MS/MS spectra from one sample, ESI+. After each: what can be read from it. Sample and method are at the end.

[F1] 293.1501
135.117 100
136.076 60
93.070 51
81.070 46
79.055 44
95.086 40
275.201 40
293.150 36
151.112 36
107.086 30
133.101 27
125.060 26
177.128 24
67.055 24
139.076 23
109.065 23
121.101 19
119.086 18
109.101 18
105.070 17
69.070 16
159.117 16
Ion formula probably C15H21N2O4+. This ion alone may not settle the call. Confidence 0.76. tR 3.1 min.
Peak assignments: m/z 67.055 C5H7+; m/z 69.070 C5H9+; m/z 79.055 C6H7+; m/z 81.070 C6H9+; m/z 93.070 C7H9+; m/z 95.086 C7H11+; m/z 105.070 C8H9+; m/z 107.086 C8H11+; m/z 109.065 C7H9O+; m/z 109.101 C8H13+; m/z 119.086 C9H11+; m/z 125.060 C7H9O2+; m/z 133.101 C10H13+; m/z 135.117 C10H15+; m/z 136.076 C8H10NO+; m/z 139.076 C8H11O2+; m/z 151.112 C10H15O+; m/z 159.117 C12H15+; m/z 177.128 C12H17O+; m/z 293.150 C15H21N2O4+ precursor

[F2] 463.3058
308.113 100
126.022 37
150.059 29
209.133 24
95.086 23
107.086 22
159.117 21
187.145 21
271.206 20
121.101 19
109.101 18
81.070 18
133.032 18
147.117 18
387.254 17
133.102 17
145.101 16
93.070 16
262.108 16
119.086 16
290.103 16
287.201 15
Fragments with one fitting formula: 159.117 C12H15+, 147.117 C11H15+, 145.101 C11H13+, 133.102 C10H13+, 119.086 C9H11+, 109.101 C8H13+, 107.086 C8H11+, 95.086 C7H11+, 93.070 C7H9+, 81.070 C6H9+. tR 3.1 min.

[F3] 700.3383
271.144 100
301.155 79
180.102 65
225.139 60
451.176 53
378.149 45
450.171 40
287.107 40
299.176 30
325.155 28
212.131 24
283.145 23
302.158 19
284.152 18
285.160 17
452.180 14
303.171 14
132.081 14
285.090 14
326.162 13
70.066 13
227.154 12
Fragments with one fitting formula: 132.081 C9H10N+, 70.066 C4H8N+. tR 3.2 min.

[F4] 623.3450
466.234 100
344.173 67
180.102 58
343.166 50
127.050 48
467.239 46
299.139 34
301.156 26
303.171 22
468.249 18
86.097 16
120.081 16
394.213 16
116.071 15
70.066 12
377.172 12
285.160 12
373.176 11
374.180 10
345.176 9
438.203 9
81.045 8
Ion formula probably C34H47N4O7+. Confidence 0.66. tR 3.2 min.
Peak assignments: m/z 70.066 C4H8N+; m/z 81.045 C4H5N2+; m/z 86.097 C5H12N+; m/z 116.071 C5H10NO2+; m/z 120.081 C8H10N+; m/z 127.050 C5H7N2O2+; m/z 180.102 C10H14NO2+; m/z 285.160 C17H21N2O2+; m/z 299.139 C17H19N2O3+; m/z 301.156 C17H21N2O3+; m/z 303.171 C17H23N2O3+; m/z 343.166 C19H23N2O4+; m/z 344.173 C19H24N2O4+•; m/z 373.176 C20H25N2O5+; m/z 377.172 C19H25N2O6+; m/z 394.213 C23H28N3O3+; m/z 438.203 C24H28N3O5+; m/z 466.234 C26H32N3O5+; m/z 468.249 C26H34N3O5+

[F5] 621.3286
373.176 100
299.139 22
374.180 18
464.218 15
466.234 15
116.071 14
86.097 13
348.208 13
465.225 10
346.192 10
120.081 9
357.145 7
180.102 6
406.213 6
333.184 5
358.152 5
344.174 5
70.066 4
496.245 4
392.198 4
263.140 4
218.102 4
Ion formula probably C34H45N4O7+. Confidence 0.74. tR 3.2 min.
Peak assignments: m/z 70.066 C4H8N+; m/z 86.097 C5H12N+; m/z 116.071 C5H10NO2+; m/z 120.081 C8H10N+; m/z 180.102 C10H14NO2+; m/z 299.139 C17H19N2O3+; m/z 346.192 C22H24N3O+; m/z 348.208 C22H26N3O+; m/z 357.145 C19H21N2O5+; m/z 373.176 C20H25N2O5+; m/z 392.198 C23H26N3O3+; m/z 406.213 C24H28N3O3+; m/z 464.218 C26H30N3O5+; m/z 465.225 C26H31N3O5+•; m/z 466.234 C26H32N3O5+; m/z 496.245 C27H34N3O6+

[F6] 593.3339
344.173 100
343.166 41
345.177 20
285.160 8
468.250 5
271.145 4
Ion C33H45N4O6+, likely [M+H]+ of C33H44N4O6; structure open. Class: Tetrapyrroles and derivatives. Confidence 0.74. tR 3.2 min.
Possible structures for C33H44N4O6 [M+H]+ (probability): CCC1=C(C)C(Cc2[nH]c(C=C3N=C(CC4NC(=O)C(C)C4CC)C(C)=C3CCC(=O)O)c(CCC(=O)O)c2C)NC1=O (in silico) (0.16); something else (0.84)
Peak assignments: m/z 285.160 C17H21N2O2+; m/z 343.166 C19H23N2O4+; m/z 344.173 C19H24N2O4+•; m/z 468.250 C26H34N3O5+

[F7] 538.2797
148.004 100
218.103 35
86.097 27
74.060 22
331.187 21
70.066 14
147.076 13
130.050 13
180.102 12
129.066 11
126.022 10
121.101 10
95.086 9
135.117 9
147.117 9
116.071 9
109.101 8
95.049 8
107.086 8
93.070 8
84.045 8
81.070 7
Fragments with one fitting formula: 147.117 C11H15+, 147.076 C5H11N2O3+, 135.117 C10H15+, 130.050 C5H8NO3+, 129.066 C5H9N2O2+, 116.071 C5H10NO2+, 109.101 C8H13+, 107.086 C8H11+, 95.086 C7H11+, 95.049 C6H7O+, 93.070 C7H9+, 86.097 C5H12N+, 84.045 C4H6NO+, 81.070 C6H9+, 74.060 C3H8NO+, 70.066 C4H8N+. tR 3.2 min.

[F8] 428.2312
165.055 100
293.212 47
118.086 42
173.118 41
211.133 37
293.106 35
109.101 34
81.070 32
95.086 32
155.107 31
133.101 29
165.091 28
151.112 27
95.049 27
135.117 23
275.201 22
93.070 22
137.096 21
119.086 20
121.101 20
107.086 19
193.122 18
Fragments with one fitting formula: 173.118 C9H17O3+, 155.107 C9H15O2+, 151.112 C10H15O+, 137.096 C9H13O+, 135.117 C10H15+, 133.101 C10H13+, 119.086 C9H11+, 118.086 C5H12NO2+, 109.101 C8H13+, 107.086 C8H11+, 95.086 C7H11+, 95.049 C6H7O+, 93.070 C7H9+, 81.070 C6H9+. tR 3.2 min.

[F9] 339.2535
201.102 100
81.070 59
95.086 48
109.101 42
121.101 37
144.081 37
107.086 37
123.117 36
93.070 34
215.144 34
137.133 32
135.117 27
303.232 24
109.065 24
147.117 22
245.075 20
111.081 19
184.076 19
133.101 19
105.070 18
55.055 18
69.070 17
Ion C20H35O4+, likely [M+H]+ of C20H34O4; structure open. Confidence 0.91. tR 3.3 min.
Possible structures for C20H34O4 [M+H]+ (probability): Zoapatanol, CC(C)=CCC(=O)C(C)CCCC1(C)OCC(=CCO)CCC1O (0.06); CC(C)=CCC(=O)C(C)CCCC1(C)OCC2(CCO)CCC1O2 (0.04); something else (0.90)
Peak assignments: m/z 55.055 C4H7+; m/z 69.070 C5H9+; m/z 81.070 C6H9+; m/z 93.070 C7H9+; m/z 95.086 C7H11+; m/z 105.070 C8H9+; m/z 107.086 C8H11+; m/z 109.065 C7H9O+; m/z 109.101 C8H13+; m/z 111.081 C7H11O+; m/z 123.117 C9H15+; m/z 133.101 C10H13+; m/z 135.117 C10H15+; m/z 137.133 C10H17+; m/z 147.117 C11H15+; m/z 303.232 C20H31O2+ (2 H2O lost)

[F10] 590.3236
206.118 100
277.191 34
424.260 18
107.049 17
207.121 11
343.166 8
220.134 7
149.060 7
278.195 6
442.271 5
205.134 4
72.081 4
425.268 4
Fragments with one fitting formula: 107.049 C7H7O+. Ranked ion formulas (unconfirmed): C34H44N3O6+ (score 0.28, explains 91%). tR 3.3 min.

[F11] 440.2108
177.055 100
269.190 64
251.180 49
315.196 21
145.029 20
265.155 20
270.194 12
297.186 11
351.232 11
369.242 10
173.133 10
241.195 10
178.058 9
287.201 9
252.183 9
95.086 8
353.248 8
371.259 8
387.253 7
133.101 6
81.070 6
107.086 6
Fragments with one fitting formula: 173.133 C13H17+, 133.101 C10H13+, 107.086 C8H11+, 95.086 C7H11+, 81.070 C6H9+. tR 3.3 min.

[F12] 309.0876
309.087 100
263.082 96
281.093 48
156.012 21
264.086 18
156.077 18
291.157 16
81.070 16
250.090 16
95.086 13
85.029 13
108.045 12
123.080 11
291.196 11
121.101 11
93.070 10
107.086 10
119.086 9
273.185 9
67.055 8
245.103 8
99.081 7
The ion is C17H13N2O4+. A better scan would help confirm this. tR 3.3 min.

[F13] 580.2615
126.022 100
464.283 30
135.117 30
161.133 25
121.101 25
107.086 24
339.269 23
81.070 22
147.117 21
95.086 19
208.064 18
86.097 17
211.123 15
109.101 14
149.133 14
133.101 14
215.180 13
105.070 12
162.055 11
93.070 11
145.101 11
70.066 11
Ion C26H46NO9S2+, likely [M+H]+ of C26H45NO9S2; structure open. Class: Steroids and steroid derivatives. Confidence 0.93. tR 3.3 min.
Possible structures for C26H45NO9S2 [M+H]+ (probability): taurodeoxycholic acid 3-sulfate, CC(CCC(=O)NCCS(=O)(=O)O)C1CCC2C3CCC4CC(OS(=O)(=O)O)CCC4(C)C3CC(O)C12C (0.10); something else (0.90)
Peak assignments: m/z 70.066 C4H8N+; m/z 81.070 C6H9+; m/z 86.097 C5H12N+; m/z 93.070 C7H9+; m/z 95.086 C7H11+; m/z 105.070 C8H9+; m/z 107.086 C8H11+; m/z 109.101 C8H13+; m/z 126.022 C2H8NO3S+; m/z 133.101 C10H13+; m/z 135.117 C10H15+; m/z 145.101 C11H13+; m/z 147.117 C11H15+; m/z 149.133 C11H17+; m/z 161.133 C12H17+; m/z 162.055 C9H8NO2+; m/z 208.064 C7H14NO4S+; m/z 215.180 C16H23+; m/z 339.269 C24H35O+

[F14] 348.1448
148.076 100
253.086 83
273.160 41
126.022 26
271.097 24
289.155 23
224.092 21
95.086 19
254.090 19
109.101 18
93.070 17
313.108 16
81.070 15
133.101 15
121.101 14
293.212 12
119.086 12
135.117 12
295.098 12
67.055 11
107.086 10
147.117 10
Ion formula probably C18H22NO6+. Confidence 0.66. tR 3.4 min.
Peak assignments: m/z 67.055 C5H7+; m/z 81.070 C6H9+; m/z 93.070 C7H9+; m/z 95.086 C7H11+; m/z 107.086 C8H11+; m/z 109.101 C8H13+; m/z 119.086 C9H11+; m/z 133.101 C10H13+; m/z 135.117 C10H15+; m/z 147.117 C11H15+; m/z 148.076 C9H10NO+; m/z 224.092 C11H14NO4+; m/z 253.086 C16H13O3+ (C2H9NO3 lost); m/z 271.097 C16H15O4+ (C2H7NO2 lost); m/z 295.098 C18H15O4+ (2 H2O + NH3 lost); m/z 313.108 C18H17O5+ (H2O + NH3 lost)

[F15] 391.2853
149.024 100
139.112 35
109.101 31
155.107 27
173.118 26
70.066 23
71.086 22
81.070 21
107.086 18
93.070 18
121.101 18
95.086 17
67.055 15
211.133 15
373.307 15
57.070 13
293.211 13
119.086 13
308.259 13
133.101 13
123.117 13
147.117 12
Fragments with one fitting formula: 173.118 C9H17O3+, 155.107 C9H15O2+, 147.117 C11H15+, 139.112 C9H15O+, 133.101 C10H13+, 123.117 C9H15+, 119.086 C9H11+, 109.101 C8H13+, 107.086 C8H11+, 95.086 C7H11+, 93.070 C7H9+, 81.070 C6H9+, 71.086 C5H11+, 70.066 C4H8N+, 67.055 C5H7+, 57.070 C4H9+. tR 3.4 min.

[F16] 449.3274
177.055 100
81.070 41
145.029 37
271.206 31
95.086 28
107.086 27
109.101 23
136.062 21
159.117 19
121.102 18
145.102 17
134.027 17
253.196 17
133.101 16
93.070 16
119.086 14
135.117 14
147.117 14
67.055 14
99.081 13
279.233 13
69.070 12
The ion is C27H45O5+. Class: Steroids and steroid derivatives. A better scan would help confirm this. Confidence 0.95. tR 3.4 min.
Peak assignments: m/z 67.055 C5H7+; m/z 69.070 C5H9+; m/z 81.070 C6H9+; m/z 93.070 C7H9+; m/z 95.086 C7H11+; m/z 99.081 C6H11O+; m/z 107.086 C8H11+; m/z 109.101 C8H13+; m/z 119.086 C9H11+; m/z 133.101 C10H13+; m/z 135.117 C10H15+; m/z 145.029 C9H5O2+; m/z 145.102 C11H13+; m/z 147.117 C11H15+; m/z 159.117 C12H15+; m/z 177.055 C10H9O3+; m/z 271.206 C19H27O+; m/z 279.233 C18H31O2+

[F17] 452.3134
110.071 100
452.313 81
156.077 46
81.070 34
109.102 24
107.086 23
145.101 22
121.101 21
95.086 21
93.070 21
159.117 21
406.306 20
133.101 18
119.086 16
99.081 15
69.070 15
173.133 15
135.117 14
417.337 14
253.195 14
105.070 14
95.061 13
Ion C24H42N3O5+, likely [M+H]+ of C24H41N3O5; structure open. A better scan would help confirm this. Confidence 0.78. tR 3.4 min.
Possible structures for C24H41N3O5 [M+H]+ (probability): O=C(O)CCCCCCCCCCCCCCCCC(=O)NC(Cc1cnc[nH]1)C(=O)O (in silico) (0.10); O=C(CCCCCCCC1OC1CCCCCCCCO)NC(Cc1cnc[nH]1)C(=O)O (in silico) (0.03); something else (0.87)
Peak assignments: m/z 69.070 C5H9+; m/z 81.070 C6H9+; m/z 93.070 C7H9+; m/z 95.061 C5H7N2+; m/z 95.086 C7H11+; m/z 99.081 C6H11O+; m/z 105.070 C8H9+; m/z 107.086 C8H11+; m/z 109.102 C8H13+; m/z 110.071 C5H8N3+; m/z 119.086 C9H11+; m/z 133.101 C10H13+; m/z 135.117 C10H15+; m/z 145.101 C11H13+; m/z 156.077 C6H10N3O2+; m/z 159.117 C12H15+; m/z 173.133 C13H17+; m/z 406.306 C23H40N3O3+ (CH2O2 lost); m/z 452.313 C24H42N3O5+ precursor

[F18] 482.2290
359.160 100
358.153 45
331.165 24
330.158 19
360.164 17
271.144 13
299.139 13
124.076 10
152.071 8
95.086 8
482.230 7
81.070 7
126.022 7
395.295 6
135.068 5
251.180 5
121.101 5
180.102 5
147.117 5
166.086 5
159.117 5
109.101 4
Ion C26H32N3O6+, likely [M+H]+ of C26H31N3O6; structure open. Class: Tetrapyrroles and derivatives. Confidence 0.75. tR 3.5 min.
Peak assignments: m/z 81.070 C6H9+; m/z 95.086 C7H11+; m/z 109.101 C8H13+; m/z 124.076 C7H10NO+; m/z 147.117 C11H15+; m/z 152.071 C8H10NO2+; m/z 159.117 C12H15+; m/z 166.086 C9H12NO2+; m/z 180.102 C10H14NO2+; m/z 251.180 C19H23+; m/z 271.144 C16H19N2O2+; m/z 299.139 C17H19N2O3+; m/z 330.158 C18H22N2O4+•; m/z 331.165 C18H23N2O4+; m/z 358.153 C19H22N2O5+•; m/z 359.160 C19H23N2O5+; m/z 482.230 C26H32N3O6+ precursor

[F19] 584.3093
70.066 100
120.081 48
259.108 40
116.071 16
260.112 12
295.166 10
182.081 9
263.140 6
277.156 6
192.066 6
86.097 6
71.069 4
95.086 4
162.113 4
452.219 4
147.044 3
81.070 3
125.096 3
Fragments with one fitting formula: 120.081 C8H10N+, 116.071 C5H10NO2+, 86.097 C5H12N+, 70.066 C4H8N+. tR 3.5 min.

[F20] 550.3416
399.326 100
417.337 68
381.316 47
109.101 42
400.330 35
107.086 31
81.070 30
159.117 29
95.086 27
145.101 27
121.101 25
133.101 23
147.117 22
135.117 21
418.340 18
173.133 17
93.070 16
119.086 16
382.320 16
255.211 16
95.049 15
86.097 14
The ion is C27H52NO8S+. Class: Steroids and steroid derivatives. Confidence 0.99. tR 3.5 min.
Peak assignments: m/z 81.070 C6H9+; m/z 93.070 C7H9+; m/z 95.049 C6H7O+; m/z 95.086 C7H11+; m/z 107.086 C8H11+; m/z 109.101 C8H13+; m/z 119.086 C9H11+; m/z 133.101 C10H13+; m/z 135.117 C10H15+; m/z 145.101 C11H13+; m/z 147.117 C11H15+; m/z 159.117 C12H15+; m/z 173.133 C13H17+; m/z 255.211 C19H27+

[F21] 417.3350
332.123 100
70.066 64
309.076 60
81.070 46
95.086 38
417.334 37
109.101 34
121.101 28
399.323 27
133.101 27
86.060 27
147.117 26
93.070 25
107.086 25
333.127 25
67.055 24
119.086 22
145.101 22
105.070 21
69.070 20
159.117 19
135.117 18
Fragments with one fitting formula: 159.117 C12H15+, 147.117 C11H15+, 145.101 C11H13+, 135.117 C10H15+, 133.101 C10H13+, 119.086 C9H11+, 109.101 C8H13+, 107.086 C8H11+, 105.070 C8H9+, 95.086 C7H11+, 93.070 C7H9+, 86.060 C4H8NO+, 81.070 C6H9+, 70.066 C4H8N+, 69.070 C5H9+, 67.055 C5H7+. tR 3.5 min.

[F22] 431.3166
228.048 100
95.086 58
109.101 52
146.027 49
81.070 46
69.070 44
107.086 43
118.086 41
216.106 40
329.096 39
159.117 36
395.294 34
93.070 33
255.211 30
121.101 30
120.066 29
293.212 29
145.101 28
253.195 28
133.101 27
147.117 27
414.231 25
Ion formula probably C27H43O4+. Confidence 0.79. tR 3.5 min.
Peak assignments: m/z 69.070 C5H9+; m/z 81.070 C6H9+; m/z 93.070 C7H9+; m/z 95.086 C7H11+; m/z 107.086 C8H11+; m/z 109.101 C8H13+; m/z 133.101 C10H13+; m/z 145.101 C11H13+; m/z 147.117 C11H15+; m/z 159.117 C12H15+; m/z 253.195 C19H25+; m/z 255.211 C19H27+; m/z 293.212 C18H29O3+; m/z 395.294 C27H39O2+ (2 H2O lost)

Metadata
Organism: Mus musculus
Mass spectrometer: Q Exactive
Material: feces
Method: C18 positive mode DDA Q Exactive
Project: Maternal Infant Mouse Antibiotics
Repository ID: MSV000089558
